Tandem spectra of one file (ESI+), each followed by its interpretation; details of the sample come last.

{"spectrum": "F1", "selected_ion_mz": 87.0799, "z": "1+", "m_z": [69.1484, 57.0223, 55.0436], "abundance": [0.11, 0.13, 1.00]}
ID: Tentative composition C5H11O+. Some main peaks are unassigned, so the spectrum may be mixed. RT 12.1 min.

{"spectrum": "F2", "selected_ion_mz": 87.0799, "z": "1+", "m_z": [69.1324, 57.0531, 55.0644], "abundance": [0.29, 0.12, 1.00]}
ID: Tentative composition C5H11O+. A better scan would help confirm this. Some main peaks are unassigned, so the spectrum may be mixed. RT 13.8 min.

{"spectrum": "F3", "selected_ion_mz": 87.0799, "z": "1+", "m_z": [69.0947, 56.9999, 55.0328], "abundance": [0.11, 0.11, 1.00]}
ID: The ion is C5H11O+. A better scan would help confirm this. Some main peaks are unassigned, so the spectrum may be mixed. RT 12.2 min.

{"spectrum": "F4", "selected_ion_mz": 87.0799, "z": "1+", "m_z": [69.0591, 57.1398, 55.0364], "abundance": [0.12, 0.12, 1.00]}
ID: Tentative composition C5H11O+. A better scan would help confirm this. Some main peaks are unassigned, so the spectrum may be mixed. RT 12.1 min.

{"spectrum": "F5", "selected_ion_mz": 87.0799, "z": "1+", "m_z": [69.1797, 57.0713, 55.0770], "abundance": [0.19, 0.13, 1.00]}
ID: Tentative composition C5H11O+. A better scan would help confirm this. Some main peaks are unassigned, so the spectrum may be mixed. RT 13.5 min.

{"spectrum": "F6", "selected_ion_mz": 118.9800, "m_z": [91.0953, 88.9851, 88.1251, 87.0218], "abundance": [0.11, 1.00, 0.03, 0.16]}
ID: Likely inorganic or metal-containing ion. A better scan would help confirm this. RT 13.7 min.

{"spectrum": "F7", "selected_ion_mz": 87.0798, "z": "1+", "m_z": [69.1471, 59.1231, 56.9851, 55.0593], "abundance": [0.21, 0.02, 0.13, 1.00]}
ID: Tentative composition C5H11O+. A better scan would help confirm this. Some main peaks are unassigned, so the spectrum may be mixed. RT 13.6 min.

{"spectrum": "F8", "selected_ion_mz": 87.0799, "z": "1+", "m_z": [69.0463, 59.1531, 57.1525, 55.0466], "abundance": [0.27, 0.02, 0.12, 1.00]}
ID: Tentative composition C5H11O+. A better scan would help confirm this. Some main peaks are unassigned, so the spectrum may be mixed. RT 13.6 min.

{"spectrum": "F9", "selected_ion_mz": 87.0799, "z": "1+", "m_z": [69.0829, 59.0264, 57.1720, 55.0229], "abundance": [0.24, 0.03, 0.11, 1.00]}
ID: Tentative composition C5H11O+. A better scan would help confirm this. Some main peaks are unassigned, so the spectrum may be mixed. RT 13.6 min.

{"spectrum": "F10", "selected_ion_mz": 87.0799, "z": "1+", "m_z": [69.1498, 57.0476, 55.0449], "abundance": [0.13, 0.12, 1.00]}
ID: The ion is C5H11O+. A better scan would help confirm this. Some main peaks are unassigned, so the spectrum may be mixed. RT 12.0 min.

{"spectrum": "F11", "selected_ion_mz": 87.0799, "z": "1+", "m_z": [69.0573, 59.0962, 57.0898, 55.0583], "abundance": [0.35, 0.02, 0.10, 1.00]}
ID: The ion is C5H11O+. A better scan would help confirm this. Some main peaks are unassigned, so the spectrum may be mixed. RT 13.8 min.

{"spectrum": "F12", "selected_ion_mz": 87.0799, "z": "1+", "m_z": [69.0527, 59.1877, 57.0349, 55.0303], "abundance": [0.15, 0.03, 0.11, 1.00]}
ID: Tentative composition C5H11O+. A better scan would help confirm this. Some main peaks are unassigned, so the spectrum may be mixed. RT 13.4 min.

{"spectrum": "F13", "selected_ion_mz": 758.5674, "z": "1+", "m_z": [576.5375, 575.5187, 521.3242, 520.3397, 503.3542, 502.3801, 497.3537, 496.3696, 479.3805, 478.3929], "abundance": [0.11, 0.23, 0.07, 0.22, 0.24, 0.70, 0.34, 1.00, 0.12, 0.39], "label": ["C37H70NO3+", "", "C26H50O8P+", "C26H51NO7P+", "", "", "", "", "", ""]}
ID: The ion is C42H81NO8P+. A better scan would help confirm this. RT 13.3 min.

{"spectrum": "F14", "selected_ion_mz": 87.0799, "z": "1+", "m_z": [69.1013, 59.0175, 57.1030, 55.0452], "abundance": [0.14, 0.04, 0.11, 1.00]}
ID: Tentative composition C5H11O+. A better scan would help confirm this. Some main peaks are unassigned, so the spectrum may be mixed. RT 12.1 min.

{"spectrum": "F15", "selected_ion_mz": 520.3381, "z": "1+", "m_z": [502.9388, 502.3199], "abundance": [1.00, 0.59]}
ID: Tentative composition C26H51NO7P+. A better scan would help confirm this. Some main peaks are unassigned, so the spectrum may be mixed. RT 12.2 min.

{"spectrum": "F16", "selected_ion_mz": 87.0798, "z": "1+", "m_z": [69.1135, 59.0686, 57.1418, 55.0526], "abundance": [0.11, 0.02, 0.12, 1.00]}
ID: Tentative composition C5H11O+. Some main peaks are unassigned, so the spectrum may be mixed. RT 13.2 min.

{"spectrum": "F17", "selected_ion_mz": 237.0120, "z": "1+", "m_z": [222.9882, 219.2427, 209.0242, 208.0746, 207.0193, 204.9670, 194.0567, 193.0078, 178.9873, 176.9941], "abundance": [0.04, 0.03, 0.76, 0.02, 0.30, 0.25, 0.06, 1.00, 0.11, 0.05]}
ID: Likely inorganic or metal-containing ion. A better scan would help confirm this. RT 12.7 min.

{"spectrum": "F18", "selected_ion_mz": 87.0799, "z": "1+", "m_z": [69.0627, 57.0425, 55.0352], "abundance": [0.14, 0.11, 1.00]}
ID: The ion is C5H11O+. A better scan would help confirm this. Some main peaks are unassigned, so the spectrum may be mixed. RT 13.4 min.

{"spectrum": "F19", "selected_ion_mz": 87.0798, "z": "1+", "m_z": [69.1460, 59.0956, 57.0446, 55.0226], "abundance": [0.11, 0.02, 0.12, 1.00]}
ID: Tentative composition C5H11O+. A better scan would help confirm this. Some main peaks are unassigned, so the spectrum may be mixed. RT 13.3 min.

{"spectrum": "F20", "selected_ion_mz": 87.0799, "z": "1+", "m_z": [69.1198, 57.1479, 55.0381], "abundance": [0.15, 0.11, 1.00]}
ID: Tentative composition C5H11O+. A better scan would help confirm this. Some main peaks are unassigned, so the spectrum may be mixed. RT 13.3 min.

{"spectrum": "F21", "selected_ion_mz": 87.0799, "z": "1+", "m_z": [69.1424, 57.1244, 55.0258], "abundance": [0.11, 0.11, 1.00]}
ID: Tentative composition C5H11O+. A better scan would help confirm this. Some main peaks are unassigned, so the spectrum may be mixed. RT 12.1 min.

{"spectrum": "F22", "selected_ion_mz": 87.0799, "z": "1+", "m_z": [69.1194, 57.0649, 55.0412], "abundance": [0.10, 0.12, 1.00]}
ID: Tentative composition C5H11O+. A better scan would help confirm this. Some main peaks are unassigned, so the spectrum may be mixed. RT 12.3 min.

{"spectrum": "F23", "selected_ion_mz": 87.0799, "z": "1+", "m_z": [69.2123, 59.0806, 57.1093, 55.0553], "abundance": [0.23, 0.02, 0.11, 1.00], "label": ["", "", "", "C4H7+ (CH4O lost)"]}
ID: Tentative composition C5H11O+. RT 13.6 min.
Structure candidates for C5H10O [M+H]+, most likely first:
2-methylbutanal, CCC(C)C=O 32%
other 68%

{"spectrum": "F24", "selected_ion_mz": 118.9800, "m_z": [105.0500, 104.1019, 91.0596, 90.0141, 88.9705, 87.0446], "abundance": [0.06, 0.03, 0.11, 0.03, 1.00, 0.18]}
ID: Likely inorganic or metal-containing ion. A better scan would help confirm this. RT 12.9 min.

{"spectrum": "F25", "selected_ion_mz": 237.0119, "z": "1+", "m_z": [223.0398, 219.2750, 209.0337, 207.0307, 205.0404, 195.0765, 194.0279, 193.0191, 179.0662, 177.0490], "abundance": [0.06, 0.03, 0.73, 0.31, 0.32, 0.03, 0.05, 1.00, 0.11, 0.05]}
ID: Likely inorganic or metal-containing ion. A better scan would help confirm this. RT 13.0 min.

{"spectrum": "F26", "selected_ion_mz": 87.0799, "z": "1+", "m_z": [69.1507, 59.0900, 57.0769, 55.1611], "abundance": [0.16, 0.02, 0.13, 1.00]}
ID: The ion is C5H11O+. A better scan would help confirm this. Some main peaks are unassigned, so the spectrum may be mixed. RT 13.5 min.

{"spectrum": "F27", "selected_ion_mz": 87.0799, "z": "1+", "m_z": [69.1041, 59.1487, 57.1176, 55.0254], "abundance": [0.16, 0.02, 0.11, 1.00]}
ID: Tentative composition C5H11O+. A better scan would help confirm this. Some main peaks are unassigned, so the spectrum may be mixed. RT 13.4 min.

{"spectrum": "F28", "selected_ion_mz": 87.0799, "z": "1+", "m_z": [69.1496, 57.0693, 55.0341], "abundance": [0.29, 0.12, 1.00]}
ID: The ion is C5H11O+. A better scan would help confirm this. Some main peaks are unassigned, so the spectrum may be mixed. RT 13.7 min.

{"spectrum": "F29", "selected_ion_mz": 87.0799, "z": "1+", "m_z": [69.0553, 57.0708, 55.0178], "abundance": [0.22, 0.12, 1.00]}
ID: Tentative composition C5H11O+. A better scan would help confirm this. Some main peaks are unassigned, so the spectrum may be mixed. RT 13.5 min.

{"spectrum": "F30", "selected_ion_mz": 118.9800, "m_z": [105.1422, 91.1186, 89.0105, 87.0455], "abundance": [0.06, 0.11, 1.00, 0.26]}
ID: Likely inorganic or metal-containing ion. A better scan would help confirm this. RT 12.0 min.

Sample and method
Species: Homo sapiens
Mass spectrometer: LTQ Orbitrap Velos (Thermo Scientific)
Study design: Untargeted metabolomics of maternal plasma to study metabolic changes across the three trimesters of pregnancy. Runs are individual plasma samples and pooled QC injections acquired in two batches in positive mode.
Material: maternal plasma
Data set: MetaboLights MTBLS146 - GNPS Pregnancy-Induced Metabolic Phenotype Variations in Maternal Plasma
Tags: Homo sapiens
